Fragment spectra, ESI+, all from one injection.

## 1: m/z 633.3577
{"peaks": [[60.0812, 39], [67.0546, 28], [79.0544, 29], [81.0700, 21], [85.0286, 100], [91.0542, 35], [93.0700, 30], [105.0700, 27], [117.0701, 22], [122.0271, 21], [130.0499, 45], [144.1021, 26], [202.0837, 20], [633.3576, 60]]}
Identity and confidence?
By mass alone: 144.1021 C7H14NO2+, 130.0499 C5H8NO3+, 117.0701 C9H9+, 105.0700 C8H9+, 93.0700 C7H9+, 91.0542 C7H7+, 85.0286 C4H5O2+, 81.0700 C6H9+, 79.0544 C6H7+, 67.0546 C5H7+, 60.0812 C3H10N+. Commonly read as 91.0542 (benzyl or tropylium), 85.0286 (the acylcarnitine marker), though other structures fit. No formula scored well. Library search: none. Retention time: 5.5 min.

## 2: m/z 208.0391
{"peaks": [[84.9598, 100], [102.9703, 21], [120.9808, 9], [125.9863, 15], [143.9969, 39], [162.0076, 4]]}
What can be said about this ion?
Probably not a sample metabolite as such: calcium adduct ion, CaC7H10N3O2+. Retention time: 5.5 min.

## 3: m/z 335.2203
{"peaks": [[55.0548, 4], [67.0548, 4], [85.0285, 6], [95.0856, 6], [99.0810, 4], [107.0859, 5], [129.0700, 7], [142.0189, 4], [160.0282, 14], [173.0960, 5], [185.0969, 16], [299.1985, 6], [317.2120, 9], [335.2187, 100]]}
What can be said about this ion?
Mass differences fit 2 H2O to 299.1985. By mass alone: 129.0700 C10H9+, 107.0859 C8H11+, 99.0810 C6H11O+, 95.0856 C7H11+, 85.0285 C4H5O2+, 67.0548 C5H7+, 55.0548 C4H7+. No formula scored well. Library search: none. Retention time: 5.6 min.

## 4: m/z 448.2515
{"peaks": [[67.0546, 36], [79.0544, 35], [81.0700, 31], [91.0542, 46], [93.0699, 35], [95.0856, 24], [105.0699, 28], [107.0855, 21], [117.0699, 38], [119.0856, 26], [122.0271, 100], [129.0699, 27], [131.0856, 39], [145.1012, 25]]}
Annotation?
Ion formula probably C25H38NO4S+. Retention time: 5.6 min.
Fragment ions: 67.0546: C5H7+; 79.0544: C6H7+; 81.0700: C6H9+; 91.0542: C7H7+; 93.0699: C7H9+; 95.0856: C7H11+; 105.0699: C8H9+; 107.0855: C8H11+; 117.0699: C9H9+; 119.0856: C9H11+; 122.0271: C3H8NO2S+; 129.0699: C10H9+; 131.0856: C10H11+; 145.1012: C11H13+

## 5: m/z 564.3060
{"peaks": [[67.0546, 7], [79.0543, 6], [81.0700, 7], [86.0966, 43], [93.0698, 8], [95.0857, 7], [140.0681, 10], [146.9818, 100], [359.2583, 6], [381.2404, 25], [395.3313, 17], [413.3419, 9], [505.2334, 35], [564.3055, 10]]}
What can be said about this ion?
Probably LPC 20:5, C28H48NO7P, as [M+Na]+. Retention time: 5.7 min.
Fragment ions: 67.0546: C5H7+; 79.0543: C6H7+; 81.0700: C6H9+; 86.0966: C5H12N+; 93.0698: C7H9+; 95.0857: C7H11+; 140.0681: C5H11NNaO2+; 146.9818: C2H5NaO4P+; 359.2583: C23H35O3+; 505.2334: C25H39NaO7P+ (C3H9N lost); 564.3055: C28H48NNaO7P+ (precursor)

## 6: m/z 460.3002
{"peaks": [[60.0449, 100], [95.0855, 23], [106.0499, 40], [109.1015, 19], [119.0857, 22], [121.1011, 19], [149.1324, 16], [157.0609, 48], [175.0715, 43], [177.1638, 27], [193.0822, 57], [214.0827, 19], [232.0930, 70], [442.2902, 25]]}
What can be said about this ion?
[M+H]+ of C22H41N3O7; a weak lead is CCCCCCCCCCCCCC(=O)NCC(=O)NC(CO)C(=O)NC(CO)C(=O)O or something close to it. Retention time: 5.7 min.
Fragment ions: 60.0449: C2H6NO+; 95.0855: C7H11+; 106.0499: C3H8NO3+; 109.1015: C8H13+; 119.0857: C9H11+; 121.1011: C9H13+; 149.1324: C11H17+; 157.0609: C6H9N2O3+; 175.0715: C6H11N2O4+; 177.1638: C13H21+; 193.0822: C6H13N2O5+; 214.0827: C8H12N3O4+; 232.0930: C8H14N3O5+; 442.2902: C22H40N3O6+ (H2O lost)
Candidates for C22H41N3O7 [M+H]+, with the chance of each: CCCCCCCCCCCCCC(=O)NCC(=O)NC(CO)C(=O)NC(CO)C(=O)O: 0.58; something else: 0.42

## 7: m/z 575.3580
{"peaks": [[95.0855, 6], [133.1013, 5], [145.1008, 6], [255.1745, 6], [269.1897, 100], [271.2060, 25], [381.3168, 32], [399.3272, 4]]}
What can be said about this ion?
Ion formula probably C33H51O8+. Retention time: 5.7 min.
Fragment ions: 95.0855: C7H11+; 133.1013: C10H13+; 145.1008: C11H13+; 255.1745: C18H23O+; 269.1897: C19H25O+; 271.2060: C19H27O+; 381.3168: C27H41O+; 399.3272: C27H43O2+

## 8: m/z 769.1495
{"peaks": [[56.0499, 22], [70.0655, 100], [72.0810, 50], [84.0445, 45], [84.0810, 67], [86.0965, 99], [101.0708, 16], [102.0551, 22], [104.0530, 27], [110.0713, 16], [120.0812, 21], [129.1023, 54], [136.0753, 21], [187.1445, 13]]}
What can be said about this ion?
By mass alone: 129.1023 C6H13N2O+, 120.0812 C8H10N+, 110.0713 C5H8N3+, 102.0551 C4H8NO2+, 101.0708 C4H9N2O+, 86.0965 C5H12N+, 84.0810 C5H10N+, 84.0445 C4H6NO+, 72.0810 C4H10N+, 70.0655 C4H8N+, 56.0499 C3H6N+. Commonly read as 120.0812 (phenylalanine immonium), 110.0713 (histidine immonium), 84.0810 (lysine or pipecolate immonium), though other structures fit. No formula scored well. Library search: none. Retention time: 5.7 min.

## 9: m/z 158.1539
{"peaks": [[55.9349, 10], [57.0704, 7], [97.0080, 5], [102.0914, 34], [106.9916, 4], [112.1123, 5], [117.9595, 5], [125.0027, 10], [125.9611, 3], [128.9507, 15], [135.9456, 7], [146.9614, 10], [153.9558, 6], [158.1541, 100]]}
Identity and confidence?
Ion C9H20NO+, likely [M+H]+ of C9H19NO; structure open. Retention time: 5.7 min.

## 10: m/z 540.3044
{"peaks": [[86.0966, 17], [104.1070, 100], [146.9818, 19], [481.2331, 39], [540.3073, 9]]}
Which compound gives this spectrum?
Ion C26H48NNaO7P+, likely [M+Na]+ of C26H48NO7P; structure open. Retention time: 5.7 min.
Fragment ions: 86.0966: C5H12N+; 104.1070: C5H14NO+; 146.9818: C2H5NaO4P+; 481.2331: C23H39NaO7P+ (C3H9N lost); 540.3073: C26H48NNaO7P+ (precursor)

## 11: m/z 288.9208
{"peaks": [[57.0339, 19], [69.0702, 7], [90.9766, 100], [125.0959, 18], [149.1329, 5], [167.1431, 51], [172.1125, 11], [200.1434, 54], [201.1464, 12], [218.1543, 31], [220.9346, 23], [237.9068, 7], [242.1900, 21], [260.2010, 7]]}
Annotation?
By mass alone: 69.0702 C5H9+, 57.0339 C3H5O+. No formula scored well. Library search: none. Retention time: 5.7 min.

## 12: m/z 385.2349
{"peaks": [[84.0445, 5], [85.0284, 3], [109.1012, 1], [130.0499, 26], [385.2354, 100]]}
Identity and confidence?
Ion formula probably C22H34NaO4+. This scan alone may not settle the call. Retention time: 5.7 min.

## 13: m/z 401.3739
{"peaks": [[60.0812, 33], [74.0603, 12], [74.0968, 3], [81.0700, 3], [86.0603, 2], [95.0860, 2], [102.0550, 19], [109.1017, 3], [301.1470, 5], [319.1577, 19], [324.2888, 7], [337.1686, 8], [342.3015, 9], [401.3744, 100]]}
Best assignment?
Ion formula probably C23H49N2O3+. This scan alone may not settle the call. Retention time: 5.7 min.
Fragment ions: 60.0812: C3H10N+; 74.0603: C3H8NO+; 74.0968: C4H12N+; 81.0700: C6H9+; 86.0603: C4H8NO+; 95.0860: C7H11+; 102.0550: C4H8NO2+; 109.1017: C8H13+; 324.2888: C20H38NO2+ (C3H11NO lost); 342.3015: C20H40NO3+ (C3H9N lost); 401.3744: C23H49N2O3+ (precursor)

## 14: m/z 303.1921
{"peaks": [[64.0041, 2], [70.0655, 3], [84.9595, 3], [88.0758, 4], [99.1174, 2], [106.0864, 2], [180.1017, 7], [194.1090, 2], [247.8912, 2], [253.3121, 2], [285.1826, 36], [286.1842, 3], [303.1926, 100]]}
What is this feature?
Mass differences fit H2O to 285.1826. By mass alone: 106.0864 C4H12NO2+, 88.0758 C4H10NO+, 70.0655 C4H8N+. No formula scored well. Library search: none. Retention time: 5.7 min.

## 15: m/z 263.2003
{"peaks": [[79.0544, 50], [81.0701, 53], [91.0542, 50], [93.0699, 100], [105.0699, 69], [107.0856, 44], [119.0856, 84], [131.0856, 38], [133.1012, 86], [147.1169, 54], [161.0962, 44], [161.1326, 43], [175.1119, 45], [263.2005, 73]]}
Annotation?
A weak lead: FA 17:3;O, C17H28O3, [M+H-H2O]+. Retention time: 5.8 min.
Fragment ions: 79.0544: C6H7+; 81.0701: C6H9+; 91.0542: C7H7+; 93.0699: C7H9+; 105.0699: C8H9+; 107.0856: C8H11+; 119.0856: C9H11+; 131.0856: C10H11+; 133.1012: C10H13+; 147.1169: C11H15+; 161.0962: C11H13O+; 161.1326: C12H17+; 175.1119: C12H15O+ (C5H12O lost); 263.2005: C17H27O2+ (precursor)
